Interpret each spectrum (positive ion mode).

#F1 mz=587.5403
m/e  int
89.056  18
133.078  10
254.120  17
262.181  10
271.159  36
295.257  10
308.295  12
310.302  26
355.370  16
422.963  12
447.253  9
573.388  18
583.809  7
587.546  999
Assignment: Ion formula probably C36H72N2NaO2+. This ion alone may not settle the call. tR 208 s.

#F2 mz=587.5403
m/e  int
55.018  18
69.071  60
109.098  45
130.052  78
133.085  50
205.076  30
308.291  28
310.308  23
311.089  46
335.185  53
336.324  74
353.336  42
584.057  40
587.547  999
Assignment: Ion formula probably C36H72N2NaO2+. This ion alone may not settle the call. tR 209 s.

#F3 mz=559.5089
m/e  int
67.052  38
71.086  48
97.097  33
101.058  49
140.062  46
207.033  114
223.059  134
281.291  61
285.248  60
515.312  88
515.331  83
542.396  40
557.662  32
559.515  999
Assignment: Ion formula C34H68N2NaO2+; adduct and structure open. This ion alone may not settle the call. tR 218 s.

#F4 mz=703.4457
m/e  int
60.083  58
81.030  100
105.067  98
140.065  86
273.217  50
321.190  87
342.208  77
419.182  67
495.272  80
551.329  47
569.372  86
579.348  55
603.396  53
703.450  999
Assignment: Ion formula probably C42H64NaO7+. This scan alone may not settle the call. tR 203 s.
Peak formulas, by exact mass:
81.030 = C3H6NaO+
273.217 = C17H30NaO+
321.190 = C15H29O7+
419.182 = C24H28NaO5+
603.396 = C37H56NaO5+ loss of C5H8O2
703.450 = C42H64NaO7+ (precursor)
Structure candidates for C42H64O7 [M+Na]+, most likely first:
CCCCCCCCCCCCCCCCCC(=O)OCC(O)C1OC(c2ccc(C)c(C)c2)OC2COC(c3ccc(C)c(C)c3)OC21 (0.31)
none of these (0.69)

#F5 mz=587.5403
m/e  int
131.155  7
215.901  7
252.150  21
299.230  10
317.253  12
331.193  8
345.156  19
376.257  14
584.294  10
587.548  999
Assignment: Ion formula probably C36H72N2NaO2+. This ion alone may not settle the call. tR 207 s.

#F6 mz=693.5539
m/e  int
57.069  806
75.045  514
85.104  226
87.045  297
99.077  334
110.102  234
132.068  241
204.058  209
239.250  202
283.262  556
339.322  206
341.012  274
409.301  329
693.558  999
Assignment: Ion formula probably C40H78NaO7+. This scan alone may not settle the call. tR 217 s.

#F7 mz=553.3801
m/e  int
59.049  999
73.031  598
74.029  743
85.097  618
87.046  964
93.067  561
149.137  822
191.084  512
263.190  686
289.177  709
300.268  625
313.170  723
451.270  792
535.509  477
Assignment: Ion formula probably C33H54NaO5+. This scan alone may not settle the call. Much of the strong signal is not assigned to this ion. tR 212 s.

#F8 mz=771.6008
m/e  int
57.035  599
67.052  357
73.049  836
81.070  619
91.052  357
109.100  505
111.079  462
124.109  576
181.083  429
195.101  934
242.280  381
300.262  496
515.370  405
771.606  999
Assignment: Fragments with one fitting formula: 81.070 C6H9+. tR 215 s.

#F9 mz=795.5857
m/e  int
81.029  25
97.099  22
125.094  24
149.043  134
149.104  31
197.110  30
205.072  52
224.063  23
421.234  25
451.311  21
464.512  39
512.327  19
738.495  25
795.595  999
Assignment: Unassigned. tR 223 s.

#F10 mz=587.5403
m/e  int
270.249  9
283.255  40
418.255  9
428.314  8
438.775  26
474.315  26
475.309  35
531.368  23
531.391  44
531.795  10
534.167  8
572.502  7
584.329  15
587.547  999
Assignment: Ion formula probably C36H72N2NaO2+. This ion alone may not settle the call. tR 214 s.

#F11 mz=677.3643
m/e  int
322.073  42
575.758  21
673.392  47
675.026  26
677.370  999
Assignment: Ion formula probably C41H49N4O5+. This scan alone may not settle the call. tR 208 s.

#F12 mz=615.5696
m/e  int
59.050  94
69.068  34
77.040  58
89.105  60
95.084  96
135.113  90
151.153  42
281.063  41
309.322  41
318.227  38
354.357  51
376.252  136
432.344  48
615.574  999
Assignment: Fragments with one fitting formula: 69.068 C5H9+, 59.050 C3H7O+. tR 223 s.

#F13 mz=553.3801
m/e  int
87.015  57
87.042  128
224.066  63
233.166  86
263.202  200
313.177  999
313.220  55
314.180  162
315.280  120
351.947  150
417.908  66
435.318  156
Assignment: Tentatively vitamin e succinate, Cc1c(C)c2c(c(C)c1OC(=O)CCC(=O)O)CCC(C)(CCCC(C)CCCC(C)CCCC(C)C)O2 or a related isomer (C33H54O5, [M+Na]+). This scan alone may not settle the call. tR 212 s.
Peak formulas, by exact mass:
263.202 = C17H27O2+
435.318 = C28H44NaO2+ loss of C5H10O3
Structure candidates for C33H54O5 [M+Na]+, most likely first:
vitamin e succinate, Cc1c(C)c2c(c(C)c1OC(=O)CCC(=O)O)CCC(C)(CCCC(C)CCCC(C)CCCC(C)C)O2 (0.52)
none of these (0.48)

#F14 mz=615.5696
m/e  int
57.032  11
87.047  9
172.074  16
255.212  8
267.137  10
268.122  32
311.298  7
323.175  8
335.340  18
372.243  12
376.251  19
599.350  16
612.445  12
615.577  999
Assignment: Fragments with one fitting formula: 57.032 C3H5O+. tR 219 s.

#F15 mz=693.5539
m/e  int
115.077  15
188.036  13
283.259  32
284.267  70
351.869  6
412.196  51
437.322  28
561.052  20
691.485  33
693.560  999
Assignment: Ion formula probably C40H78NaO7+. This scan alone may not settle the call. tR 217 s.

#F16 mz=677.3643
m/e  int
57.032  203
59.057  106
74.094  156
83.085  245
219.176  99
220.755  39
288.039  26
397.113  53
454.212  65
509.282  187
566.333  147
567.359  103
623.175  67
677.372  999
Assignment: Ion formula probably C41H49N4O5+. This scan alone may not settle the call. tR 208 s.
Peak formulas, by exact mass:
83.085 = C6H11+
397.113 = C24H17N2O4+
566.333 = C36H44N3O3+ loss of C5H5NO2
567.359 = C37H47N2O3+ loss of C4H2N2O2
677.372 = C41H49N4O5+ (precursor)

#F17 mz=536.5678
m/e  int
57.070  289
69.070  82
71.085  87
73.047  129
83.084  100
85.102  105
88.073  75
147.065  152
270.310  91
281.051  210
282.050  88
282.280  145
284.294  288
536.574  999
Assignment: Fragments with one fitting formula: 85.102 C6H13+, 83.084 C6H11+, 71.085 C5H11+, 69.070 C5H9+, 57.070 C4H9+. tR 209 s.

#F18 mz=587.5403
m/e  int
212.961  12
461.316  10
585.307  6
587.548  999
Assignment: Ion formula C36H72N2NaO2+; adduct and structure open. This ion alone may not settle the call. tR 204 s.

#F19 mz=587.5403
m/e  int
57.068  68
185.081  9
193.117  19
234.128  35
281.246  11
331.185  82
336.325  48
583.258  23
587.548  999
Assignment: Ion formula probably C36H72N2NaO2+. This ion alone may not settle the call. tR 207 s.

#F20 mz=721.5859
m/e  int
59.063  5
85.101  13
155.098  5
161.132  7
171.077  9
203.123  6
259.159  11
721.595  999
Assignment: Ion formula probably C51H77O2+. This scan alone may not settle the call. tR 205 s.

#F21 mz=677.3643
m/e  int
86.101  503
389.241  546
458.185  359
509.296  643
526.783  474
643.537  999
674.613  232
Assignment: Ion formula probably C41H49N4O5+. This scan alone may not settle the call. tR 208 s.

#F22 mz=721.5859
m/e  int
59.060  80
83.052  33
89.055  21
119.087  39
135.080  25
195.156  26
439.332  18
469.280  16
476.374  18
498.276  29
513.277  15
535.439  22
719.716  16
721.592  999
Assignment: Ion formula probably C51H77O2+. This scan alone may not settle the call. tR 206 s.

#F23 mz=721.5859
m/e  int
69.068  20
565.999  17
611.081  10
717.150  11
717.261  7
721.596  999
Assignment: Ion formula probably C51H77O2+. This scan alone may not settle the call. tR 206 s.

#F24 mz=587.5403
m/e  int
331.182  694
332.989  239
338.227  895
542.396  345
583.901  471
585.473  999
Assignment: Ion formula C36H72N2NaO2+; adduct and structure open. This ion alone may not settle the call. tR 207 s.

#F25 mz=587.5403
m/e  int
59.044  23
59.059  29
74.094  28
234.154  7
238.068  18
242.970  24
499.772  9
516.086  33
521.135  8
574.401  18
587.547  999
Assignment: Ion formula probably C36H72N2NaO2+. This ion alone may not settle the call. tR 210 s.

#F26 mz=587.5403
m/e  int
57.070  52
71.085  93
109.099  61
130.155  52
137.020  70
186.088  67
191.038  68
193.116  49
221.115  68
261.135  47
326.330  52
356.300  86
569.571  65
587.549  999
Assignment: Fragments with one fitting formula: 71.085 C5H11+, 57.070 C4H9+. tR 220 s.

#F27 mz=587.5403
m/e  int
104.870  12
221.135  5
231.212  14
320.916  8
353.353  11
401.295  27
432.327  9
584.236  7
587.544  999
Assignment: Ion formula probably C36H72N2NaO2+. This ion alone may not settle the call. tR 208 s.

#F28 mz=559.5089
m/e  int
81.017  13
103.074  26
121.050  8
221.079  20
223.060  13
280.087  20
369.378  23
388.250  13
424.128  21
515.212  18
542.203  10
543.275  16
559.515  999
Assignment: Ion formula C34H68N2NaO2+; adduct and structure open. This ion alone may not settle the call. tR 218 s.

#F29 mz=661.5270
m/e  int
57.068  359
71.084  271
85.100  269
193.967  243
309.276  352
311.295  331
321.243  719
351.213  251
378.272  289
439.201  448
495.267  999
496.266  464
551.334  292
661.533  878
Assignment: Fragments with one fitting formula: 85.100 C6H13+, 71.084 C5H11+, 57.068 C4H9+. tR 221 s.

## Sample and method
Organism: Antarctic bacteria
MS platform: Agilent QTOF
Study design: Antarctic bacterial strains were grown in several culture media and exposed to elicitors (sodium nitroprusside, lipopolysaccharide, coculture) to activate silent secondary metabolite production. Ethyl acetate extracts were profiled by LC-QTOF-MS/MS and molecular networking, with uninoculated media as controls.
Run details: medium: ISP2; treatment: sodium nitroprusside (SNP)
Data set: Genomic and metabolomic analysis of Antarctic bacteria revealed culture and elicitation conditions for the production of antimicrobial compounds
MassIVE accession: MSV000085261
